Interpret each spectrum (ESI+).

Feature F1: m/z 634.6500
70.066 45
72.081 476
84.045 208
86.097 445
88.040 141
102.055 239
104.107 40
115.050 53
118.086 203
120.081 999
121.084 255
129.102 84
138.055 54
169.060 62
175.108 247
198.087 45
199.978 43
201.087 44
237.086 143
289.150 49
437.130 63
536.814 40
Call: Candidate ion formulas, none certain: C42H84NO2+ 0.62. Assuming C42H84NO2+: peaks explained: 120.081 C8H10N+, 118.086 C5H12NO2+, 102.055 C4H8NO2+, 88.040 C3H6NO2+, 86.097 C5H12N+, 84.045 C4H6NO+, 72.081 C4H10N+, 70.066 C4H8N+. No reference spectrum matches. Elutes at 212 s.

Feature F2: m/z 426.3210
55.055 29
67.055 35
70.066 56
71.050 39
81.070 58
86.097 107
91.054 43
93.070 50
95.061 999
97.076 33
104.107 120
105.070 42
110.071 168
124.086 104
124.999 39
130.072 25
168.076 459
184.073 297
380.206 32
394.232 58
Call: Ion formula probably C24H44NO5+. The call may need more than this one scan. Elutes at 213 s.

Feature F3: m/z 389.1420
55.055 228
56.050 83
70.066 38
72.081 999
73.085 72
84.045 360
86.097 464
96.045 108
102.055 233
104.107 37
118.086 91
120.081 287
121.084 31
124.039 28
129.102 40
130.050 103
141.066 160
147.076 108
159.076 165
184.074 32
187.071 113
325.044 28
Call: Small ions: 118.086 C5H12NO2+, 102.055 C4H8NO2+, 86.097 C5H12N+, 84.045 C4H6NO+, 72.081 C4H10N+, 56.050 C3H6N+, 55.055 C4H7+. No formula scored well. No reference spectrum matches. Elutes at 213 s.

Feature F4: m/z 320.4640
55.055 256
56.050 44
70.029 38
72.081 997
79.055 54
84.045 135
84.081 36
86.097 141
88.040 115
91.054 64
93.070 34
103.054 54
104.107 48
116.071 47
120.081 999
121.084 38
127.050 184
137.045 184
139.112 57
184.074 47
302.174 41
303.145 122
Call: Small ions: 103.054 C8H7+, 91.054 C7H7+, 88.040 C3H6NO2+, 86.097 C5H12N+, 84.045 C4H6NO+, 79.055 C6H7+, 72.081 C4H10N+, 55.055 C4H7+. No formula scored well. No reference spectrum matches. Elutes at 214 s.

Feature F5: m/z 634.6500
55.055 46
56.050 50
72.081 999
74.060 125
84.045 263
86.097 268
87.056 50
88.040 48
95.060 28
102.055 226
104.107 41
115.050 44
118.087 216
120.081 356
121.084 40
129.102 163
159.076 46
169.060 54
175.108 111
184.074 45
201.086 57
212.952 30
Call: Small ions: 120.081 C8H10N+, 118.087 C5H12NO2+, 102.055 C4H8NO2+, 87.056 C3H7N2O+, 86.097 C5H12N+, 84.045 C4H6NO+, 74.060 C3H8NO+, 72.081 C4H10N+, 56.050 C3H6N+. Candidate ion formulas, none certain: C42H84NO2+ 0.42. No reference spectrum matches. Elutes at 214 s.

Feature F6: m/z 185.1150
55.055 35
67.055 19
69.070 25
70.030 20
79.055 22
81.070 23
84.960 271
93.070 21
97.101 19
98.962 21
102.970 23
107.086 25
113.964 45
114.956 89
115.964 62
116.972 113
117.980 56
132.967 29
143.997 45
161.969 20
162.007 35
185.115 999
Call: Reads as inorganic or metal-containing ion. A better scan would help confirm this. Elutes at 215 s.

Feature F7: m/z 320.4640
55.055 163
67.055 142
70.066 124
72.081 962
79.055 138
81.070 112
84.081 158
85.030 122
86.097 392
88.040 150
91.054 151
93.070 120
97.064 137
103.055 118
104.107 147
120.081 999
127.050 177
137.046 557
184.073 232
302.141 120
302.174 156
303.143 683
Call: Small ions: 120.081 C8H10N+, 104.107 C5H14NO+, 103.055 C8H7+, 93.070 C7H9+, 88.040 C3H6NO2+, 86.097 C5H12N+, 85.030 C4H5O2+, 84.081 C5H10N+, 81.070 C6H9+, 79.055 C6H7+, 72.081 C4H10N+, 70.066 C4H8N+, 67.055 C5H7+, 55.055 C4H7+. No formula scored well. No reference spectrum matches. Elutes at 215 s.

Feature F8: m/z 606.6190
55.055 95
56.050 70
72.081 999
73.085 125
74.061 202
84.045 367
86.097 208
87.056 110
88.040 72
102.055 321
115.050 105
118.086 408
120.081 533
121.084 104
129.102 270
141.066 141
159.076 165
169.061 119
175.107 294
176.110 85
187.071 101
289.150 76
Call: Small ions: 118.086 C5H12NO2+, 102.055 C4H8NO2+, 88.040 C3H6NO2+, 87.056 C3H7N2O+, 86.097 C5H12N+, 84.045 C4H6NO+, 74.061 C3H8NO+, 72.081 C4H10N+, 56.050 C3H6N+, 55.055 C4H7+. Candidate ion formulas, none certain: C40H80NO2+ 0.48. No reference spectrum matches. Elutes at 215 s.

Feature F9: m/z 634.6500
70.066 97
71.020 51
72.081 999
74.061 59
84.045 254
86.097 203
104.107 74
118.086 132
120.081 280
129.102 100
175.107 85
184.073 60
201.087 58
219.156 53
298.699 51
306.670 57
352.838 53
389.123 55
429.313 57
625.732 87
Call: Candidate ion formulas, none certain: C42H84NO2+ 0.69. Assuming C42H84NO2+: fragment formulas: 120.081 C8H10N+, 118.086 C5H12NO2+, 104.107 C5H14NO+, 86.097 C5H12N+, 84.045 C4H6NO+, 74.061 C3H8NO+, 72.081 C4H10N+, 70.066 C4H8N+. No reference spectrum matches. Elutes at 216 s.

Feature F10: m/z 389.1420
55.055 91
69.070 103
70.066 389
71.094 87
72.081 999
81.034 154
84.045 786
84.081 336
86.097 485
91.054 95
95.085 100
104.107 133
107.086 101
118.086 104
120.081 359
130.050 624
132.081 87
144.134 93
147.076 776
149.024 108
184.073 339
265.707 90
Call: Small ions: 147.076 C5H11N2O3+, 132.081 C9H10N+, 118.086 C5H12NO2+, 104.107 C5H14NO+, 91.054 C7H7+, 86.097 C5H12N+, 84.081 C5H10N+, 84.045 C4H6NO+, 72.081 C4H10N+, 70.066 C4H8N+, 69.070 C5H9+, 55.055 C4H7+. No formula scored well. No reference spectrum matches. Elutes at 217 s.

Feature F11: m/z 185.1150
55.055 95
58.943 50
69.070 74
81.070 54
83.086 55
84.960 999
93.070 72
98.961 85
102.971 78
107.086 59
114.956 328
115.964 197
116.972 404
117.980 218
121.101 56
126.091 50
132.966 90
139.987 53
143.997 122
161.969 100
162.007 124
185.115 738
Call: Reads as inorganic or metal-containing ion. A better scan would help confirm this. Elutes at 217 s.

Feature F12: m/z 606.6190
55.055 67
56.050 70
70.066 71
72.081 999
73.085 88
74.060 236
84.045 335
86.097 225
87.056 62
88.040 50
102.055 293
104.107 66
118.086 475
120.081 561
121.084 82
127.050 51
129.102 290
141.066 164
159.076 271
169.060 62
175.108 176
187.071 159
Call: Small ions: 118.086 C5H12NO2+, 104.107 C5H14NO+, 102.055 C4H8NO2+, 88.040 C3H6NO2+, 87.056 C3H7N2O+, 86.097 C5H12N+, 84.045 C4H6NO+, 74.060 C3H8NO+, 72.081 C4H10N+, 70.066 C4H8N+, 56.050 C3H6N+, 55.055 C4H7+. Candidate ion formulas, none certain: C40H80NO2+ 0.35. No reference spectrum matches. Elutes at 217 s.

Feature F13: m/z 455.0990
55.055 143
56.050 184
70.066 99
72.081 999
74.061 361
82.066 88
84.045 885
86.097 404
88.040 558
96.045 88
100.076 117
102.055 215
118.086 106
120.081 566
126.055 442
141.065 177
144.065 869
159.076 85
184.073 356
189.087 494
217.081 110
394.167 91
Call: Small ions: 118.086 C5H12NO2+, 102.055 C4H8NO2+, 88.040 C3H6NO2+, 86.097 C5H12N+, 84.045 C4H6NO+, 82.066 C5H8N+, 74.061 C3H8NO+, 72.081 C4H10N+, 70.066 C4H8N+, 56.050 C3H6N+, 55.055 C4H7+. No formula scored well. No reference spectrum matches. Elutes at 217 s.

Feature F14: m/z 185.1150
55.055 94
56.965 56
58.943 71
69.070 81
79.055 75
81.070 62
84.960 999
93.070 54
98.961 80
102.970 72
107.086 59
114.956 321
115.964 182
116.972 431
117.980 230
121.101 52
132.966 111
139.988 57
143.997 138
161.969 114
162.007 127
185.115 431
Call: Reads as inorganic or metal-containing ion. A better scan would help confirm this. Elutes at 218 s.

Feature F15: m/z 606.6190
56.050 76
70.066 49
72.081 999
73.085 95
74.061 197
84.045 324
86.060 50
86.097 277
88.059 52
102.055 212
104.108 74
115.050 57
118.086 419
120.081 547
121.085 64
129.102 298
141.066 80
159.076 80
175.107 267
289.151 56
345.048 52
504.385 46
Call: Candidate ion formulas, none certain: C40H80NO2+ 0.52. Assuming C40H80NO2+: assigned ions: 120.081 C8H10N+, 118.086 C5H12NO2+, 104.108 C5H14NO+, 102.055 C4H8NO2+, 86.097 C5H12N+, 86.060 C4H8NO+, 84.045 C4H6NO+, 74.061 C3H8NO+, 72.081 C4H10N+, 70.066 C4H8N+, 56.050 C3H6N+. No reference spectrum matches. Elutes at 218 s.

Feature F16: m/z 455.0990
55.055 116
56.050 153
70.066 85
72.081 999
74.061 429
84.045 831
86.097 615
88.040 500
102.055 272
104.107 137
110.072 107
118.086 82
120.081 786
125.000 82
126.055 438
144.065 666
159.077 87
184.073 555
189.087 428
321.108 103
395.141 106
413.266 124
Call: Small ions: 120.081 C8H10N+, 118.086 C5H12NO2+, 104.107 C5H14NO+, 102.055 C4H8NO2+, 88.040 C3H6NO2+, 86.097 C5H12N+, 84.045 C4H6NO+, 74.061 C3H8NO+, 72.081 C4H10N+, 70.066 C4H8N+, 56.050 C3H6N+, 55.055 C4H7+. No formula scored well. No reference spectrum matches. Elutes at 219 s.

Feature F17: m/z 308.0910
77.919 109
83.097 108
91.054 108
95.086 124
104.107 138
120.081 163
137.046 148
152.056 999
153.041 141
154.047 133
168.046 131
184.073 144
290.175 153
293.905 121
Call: Small ions: 120.081 C8H10N+, 104.107 C5H14NO+, 95.086 C7H11+, 91.054 C7H7+. Candidate ion formulas, none certain: C10H18N3O6S+ 0.13. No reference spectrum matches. Elutes at 219 s.

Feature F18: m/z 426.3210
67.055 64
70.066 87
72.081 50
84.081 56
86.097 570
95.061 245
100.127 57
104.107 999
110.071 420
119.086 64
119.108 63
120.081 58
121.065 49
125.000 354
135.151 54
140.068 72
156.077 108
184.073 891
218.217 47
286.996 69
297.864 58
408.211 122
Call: Small ions: 119.108 C6H15O2+, 104.107 C5H14NO+, 95.061 C5H7N2+, 86.097 C5H12N+, 84.081 C5H10N+, 72.081 C4H10N+, 70.066 C4H8N+, 67.055 C5H7+. No formula scored well. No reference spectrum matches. Elutes at 219 s.

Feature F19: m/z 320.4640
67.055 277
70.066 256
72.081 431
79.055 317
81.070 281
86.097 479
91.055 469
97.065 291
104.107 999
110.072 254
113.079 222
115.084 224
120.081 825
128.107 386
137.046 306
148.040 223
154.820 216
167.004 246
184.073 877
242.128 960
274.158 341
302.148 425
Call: Small ions: 120.081 C8H10N+, 104.107 C5H14NO+, 91.055 C7H7+, 86.097 C5H12N+, 81.070 C6H9+, 79.055 C6H7+, 72.081 C4H10N+, 70.066 C4H8N+, 67.055 C5H7+. No formula scored well. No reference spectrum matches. Elutes at 220 s.

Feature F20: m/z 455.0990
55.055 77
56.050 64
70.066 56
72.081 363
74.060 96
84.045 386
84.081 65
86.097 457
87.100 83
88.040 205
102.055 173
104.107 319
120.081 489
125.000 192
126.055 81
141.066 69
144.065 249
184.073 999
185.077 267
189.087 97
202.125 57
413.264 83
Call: Small ions: 120.081 C8H10N+, 104.107 C5H14NO+, 102.055 C4H8NO2+, 88.040 C3H6NO2+, 86.097 C5H12N+, 84.081 C5H10N+, 84.045 C4H6NO+, 74.060 C3H8NO+, 72.081 C4H10N+, 70.066 C4H8N+, 56.050 C3H6N+, 55.055 C4H7+. No formula scored well. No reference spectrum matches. Elutes at 220 s.

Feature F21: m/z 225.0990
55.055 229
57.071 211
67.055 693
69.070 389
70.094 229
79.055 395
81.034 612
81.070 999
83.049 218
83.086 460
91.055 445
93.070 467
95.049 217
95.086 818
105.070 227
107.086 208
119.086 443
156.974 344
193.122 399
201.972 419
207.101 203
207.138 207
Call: Small ions: 119.086 C9H11+, 105.070 C8H9+, 95.086 C7H11+, 93.070 C7H9+, 91.055 C7H7+, 83.086 C6H11+, 81.070 C6H9+, 79.055 C6H7+, 69.070 C5H9+, 67.055 C5H7+, 57.071 C4H9+, 55.055 C4H7+. Candidate ion formulas, none certain: C9H13N4O3+ 0.14. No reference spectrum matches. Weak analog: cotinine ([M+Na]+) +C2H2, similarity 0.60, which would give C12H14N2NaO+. Elutes at 220 s.

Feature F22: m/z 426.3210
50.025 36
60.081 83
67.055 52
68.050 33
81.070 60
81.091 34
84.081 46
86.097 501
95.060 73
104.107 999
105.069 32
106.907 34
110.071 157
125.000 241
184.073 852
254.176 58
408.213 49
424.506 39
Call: Small ions: 104.107 C5H14NO+, 95.060 C5H7N2+, 86.097 C5H12N+, 81.070 C6H9+, 67.055 C5H7+, 60.081 C3H10N+. No formula scored well. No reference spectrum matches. Elutes at 221 s.

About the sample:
Organism: Papio
MS platform: Q Exactive
Preparation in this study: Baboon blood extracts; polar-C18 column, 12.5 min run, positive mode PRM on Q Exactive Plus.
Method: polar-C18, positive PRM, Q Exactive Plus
Material: blood
Project: Massive UTEP BB Pos PRM 04192019
